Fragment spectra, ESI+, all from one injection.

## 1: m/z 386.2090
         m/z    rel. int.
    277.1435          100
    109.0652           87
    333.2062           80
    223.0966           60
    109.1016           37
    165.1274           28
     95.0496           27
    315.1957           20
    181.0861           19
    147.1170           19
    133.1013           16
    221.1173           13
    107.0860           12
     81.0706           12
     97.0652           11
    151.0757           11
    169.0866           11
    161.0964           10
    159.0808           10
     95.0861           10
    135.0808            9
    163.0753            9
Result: By mass alone: 169.0866 C9H13O3+, 165.1274 C11H17O+, 151.0757 C9H11O2+, 147.1170 C11H15+, 135.0808 C9H11O+, 133.1013 C10H13+, 109.1016 C8H13+, 109.0652 C7H9O+, 107.0860 C8H11+, 97.0652 C6H9O+, 95.0861 C7H11+, 95.0496 C6H7O+. Candidate ion formulas, none certain: C19H33NO5P+ 0.46. Retention time: 9.9 min.

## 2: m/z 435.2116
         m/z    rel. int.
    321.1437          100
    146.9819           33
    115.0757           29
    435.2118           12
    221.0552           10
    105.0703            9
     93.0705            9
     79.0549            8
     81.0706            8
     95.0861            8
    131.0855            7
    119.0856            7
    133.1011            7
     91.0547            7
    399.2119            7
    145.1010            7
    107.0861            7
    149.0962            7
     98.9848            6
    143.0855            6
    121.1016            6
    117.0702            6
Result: By mass alone: 149.0962 C10H13O+, 145.1010 C11H13+, 143.0855 C11H11+, 133.1011 C10H13+, 131.0855 C10H11+, 121.1016 C9H13+, 119.0856 C9H11+, 117.0702 C9H9+, 115.0757 C6H11O2+, 107.0861 C8H11+, 105.0703 C8H9+, 95.0861 C7H11+, 93.0705 C7H9+, 91.0547 C7H7+. Retention time: 10.1 min.

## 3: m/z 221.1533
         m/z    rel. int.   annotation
    161.0961          100 C11H13O+ (C3H8O lost)
    165.0546           81
    179.1066           71 C11H15O2+ (C3H6 lost)
    175.1117           23 C12H15O+ (C2H6O lost)
    203.1066           19
    137.0598           18 C8H9O2+ (C6H12 lost)
    221.1514           16  precursor
    133.1013            5 C10H13+ (C4H8O2 lost)
    193.1222            4 C12H17O2+ (C2H4 lost)
    105.0702            4 C8H9+ (C6H12O2 lost)
    151.0754            2
Result: Likely formula C14H20O2 ([M+H]+, ion C14H21O2+). Retention time: 10.3 min.

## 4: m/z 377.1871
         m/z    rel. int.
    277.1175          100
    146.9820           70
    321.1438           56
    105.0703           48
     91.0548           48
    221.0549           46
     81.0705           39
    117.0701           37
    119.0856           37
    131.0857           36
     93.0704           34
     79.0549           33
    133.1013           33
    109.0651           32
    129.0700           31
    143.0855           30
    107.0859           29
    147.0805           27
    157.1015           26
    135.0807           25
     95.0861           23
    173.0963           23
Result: By mass alone: 157.1015 C12H13+, 143.0855 C11H11+, 135.0807 C9H11O+, 133.1013 C10H13+, 131.0857 C10H11+, 129.0700 C10H9+, 119.0856 C9H11+, 117.0701 C9H9+, 109.0651 C7H9O+, 107.0859 C8H11+, 105.0703 C8H9+, 95.0861 C7H11+, 93.0704 C7H9+, 91.0548 C7H7+, 81.0705 C6H9+, 79.0549 C6H7+. Retention time: 10.3 min.

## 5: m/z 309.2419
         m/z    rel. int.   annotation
     99.0808          100    C6H11O+
     81.0705           85      C6H9+
    207.1014           82
    291.2319           75 C19H31O2+ (H2O lost)
    107.0858           72     C8H11+
     95.0860           66     C7H11+
    133.1013           55 C10H13+ (C9H20O3 lost)
    109.1015           52     C8H13+
    119.0859           44 C9H11+ (C10H22O3 lost)
     93.0704           43      C7H9+
    121.1014           41 C9H13+ (C10H20O3 lost)
    123.1169           38 C9H15+ (C10H18O3 lost)
     79.0549           37      C6H7+
    309.2408           35  precursor
     89.0601           32
     97.1016           32     C7H13+
    105.0702           31      C8H9+
    145.1012           29 C11H13+ (C8H20O3 lost)
    131.0857           28 C10H11+ (C9H22O3 lost)
    135.1169           27 C10H15+ (C9H18O3 lost)
    111.0806           26 C7H11O+ (C12H22O2 lost)
    161.0963           26 C11H13O+ (C8H20O2 lost)
Result: Tentatively the lipid MG 16:2 (C19H34O4, [M+H-H2O]+). Retention time: 10.4 min.

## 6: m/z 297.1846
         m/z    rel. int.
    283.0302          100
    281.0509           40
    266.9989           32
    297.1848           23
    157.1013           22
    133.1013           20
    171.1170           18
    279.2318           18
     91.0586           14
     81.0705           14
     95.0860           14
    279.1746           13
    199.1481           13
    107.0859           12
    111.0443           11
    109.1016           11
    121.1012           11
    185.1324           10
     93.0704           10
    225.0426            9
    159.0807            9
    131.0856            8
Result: The ion is C20H25O2+. Some main peaks are unassigned, so the spectrum may be mixed. Retention time: 10.5 min.

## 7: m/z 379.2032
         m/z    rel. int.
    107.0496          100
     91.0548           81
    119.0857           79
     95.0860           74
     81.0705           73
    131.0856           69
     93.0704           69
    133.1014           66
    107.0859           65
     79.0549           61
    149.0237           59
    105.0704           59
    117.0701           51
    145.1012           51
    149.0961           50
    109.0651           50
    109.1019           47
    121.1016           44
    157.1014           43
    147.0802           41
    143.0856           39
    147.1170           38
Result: Candidate ion formulas, none certain: C21H32O4P+ 0.79; C22H32ClO3+ 0.16. If right, neutral C21H31O4P, [M+H]+. If C21H32O4P+: fragment formulas: 157.1014 C12H13+, 149.0961 C10H13O+, 147.1170 C11H15+, 147.0802 C10H11O+, 145.1012 C11H13+, 143.0856 C11H11+, 133.1014 C10H13+, 131.0856 C10H11+, 121.1016 C9H13+, 119.0857 C9H11+, 117.0701 C9H9+, 109.1019 C8H13+, 109.0651 C7H9O+, 107.0859 C8H11+, 107.0496 C7H7O+, 105.0704 C8H9+, 95.0860 C7H11+, 93.0704 C7H9+, 91.0548 C7H7+, 81.0705 C6H9+, 79.0549 C6H7+. Retention time: 10.6 min.

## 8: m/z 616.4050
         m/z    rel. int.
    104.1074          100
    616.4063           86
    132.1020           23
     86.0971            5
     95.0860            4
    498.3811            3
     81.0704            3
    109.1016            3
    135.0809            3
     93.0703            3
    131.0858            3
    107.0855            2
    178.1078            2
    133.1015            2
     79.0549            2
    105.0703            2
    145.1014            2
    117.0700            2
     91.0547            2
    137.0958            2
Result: By mass alone: 132.1020 C6H14NO2+, 104.1074 C5H14NO+. Candidate ion formulas, none certain: C32H58NO10+ 0.78. Retention time: 10.7 min.

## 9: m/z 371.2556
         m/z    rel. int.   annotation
    371.2556          100  precursor
     95.0862           10     C7H11+
    109.1016           10     C8H13+
     81.0704            8      C6H9+
    119.0858            8     C9H11+
    109.0649            8     C7H9O+
     93.0703            8      C7H9+
    121.1015            8     C9H13+
    201.0314            8
    133.1014            7    C10H13+
    107.0860            7     C8H11+
    121.0650            6     C8H9O+
     91.0548            6      C7H7+
    107.0494            6     C7H7O+
     79.0548            6      C6H7+
    105.0701            5      C8H9+
    285.0086            5
    117.0698            5      C9H9+
    335.1761            5
    145.1011            5    C11H13+
    149.0962            4   C10H13O+
     95.0495            4     C6H7O+
Result: Ion formula probably C22H36NaO3+. Retention time: 10.8 min.

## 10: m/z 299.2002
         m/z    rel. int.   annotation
    299.2013          100  precursor
    215.0704           41
    147.0805           37 C10H11O+ (C10H16O lost)
    173.0596           34 C11H9O2+ (C9H18 lost)
    109.0650           28 C7H9O+ (C13H18O lost)
     95.0858           26     C7H11+
    145.1013           26 C11H13+ (C9H14O2 lost)
    111.1173           24 C8H15+ (C12H12O2 lost)
    111.0810           22 C7H11O+ (C13H16O lost)
     91.0546           20      C7H7+
    119.0861           20 C9H11+ (C11H16O2 lost)
    157.1010           20 C12H13+ (C8H14O2 lost)
    121.1015           19 C9H13+ (C11H14O2 lost)
     81.0707           19      C6H9+
    281.1880           18
    133.1012           17 C10H13+ (C10H14O2 lost)
    131.0854           16 C10H11+ (C10H16O2 lost)
    123.1172           16 C9H15+ (C11H12O2 lost)
     93.0705           15      C7H9+
    107.0854           15 C8H11+ (C12H16O2 lost)
    109.1017           14 C8H13+ (C12H14O2 lost)
     79.0549           14      C6H7+
Result: The ion is C20H27O2+. Retention time: 10.8 min.
Candidates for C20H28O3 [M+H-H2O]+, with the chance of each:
- 5,6-epoxyretinoate, CC(C=CC12OC1(C)CCCC2(C)C)=CC=CC(C)=CC(=O)O: 0.10
- hydroxyretinoate, CC(C=CC1=C(C)C(O)CCC1(C)C)=CC=CC(C)=CC(=O)O: 0.07
- CC(C#CC1(O)C(C)CCCC1(C)C)=CC=CC(C)=CC(=O)O: 0.05
- none of these: 0.78

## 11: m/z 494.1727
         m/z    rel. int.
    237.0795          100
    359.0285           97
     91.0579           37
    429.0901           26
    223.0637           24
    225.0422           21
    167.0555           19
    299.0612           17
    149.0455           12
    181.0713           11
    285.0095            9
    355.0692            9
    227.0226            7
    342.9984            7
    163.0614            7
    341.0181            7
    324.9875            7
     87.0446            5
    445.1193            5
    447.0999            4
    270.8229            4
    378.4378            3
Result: Likely siloxane background ion. Retention time: 11.3 min.

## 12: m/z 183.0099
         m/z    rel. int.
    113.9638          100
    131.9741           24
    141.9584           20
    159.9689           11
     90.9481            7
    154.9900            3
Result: Likely inorganic or metal-containing ion. Retention time: 13.1 min.

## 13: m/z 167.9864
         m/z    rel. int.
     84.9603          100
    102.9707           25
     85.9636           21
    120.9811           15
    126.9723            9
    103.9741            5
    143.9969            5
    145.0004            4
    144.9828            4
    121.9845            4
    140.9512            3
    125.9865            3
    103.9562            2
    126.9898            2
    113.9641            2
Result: Likely inorganic or metal-containing ion. Retention time: 13.1 min.

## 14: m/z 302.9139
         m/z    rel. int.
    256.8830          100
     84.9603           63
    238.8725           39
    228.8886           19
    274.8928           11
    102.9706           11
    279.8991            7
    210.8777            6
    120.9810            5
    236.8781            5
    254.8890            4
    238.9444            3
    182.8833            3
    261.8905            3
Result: Likely inorganic or metal-containing ion. Retention time: 13.1 min.

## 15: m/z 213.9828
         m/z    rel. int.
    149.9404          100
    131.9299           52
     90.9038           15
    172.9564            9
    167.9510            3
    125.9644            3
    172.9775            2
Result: Likely inorganic or metal-containing ion. Retention time: 13.1 min.

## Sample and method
Source given for the study: environmental samples
Acquired on: Q Exactive
Material: seawater dissolved organic matter
Method: IODA acquisition, positive mode
Data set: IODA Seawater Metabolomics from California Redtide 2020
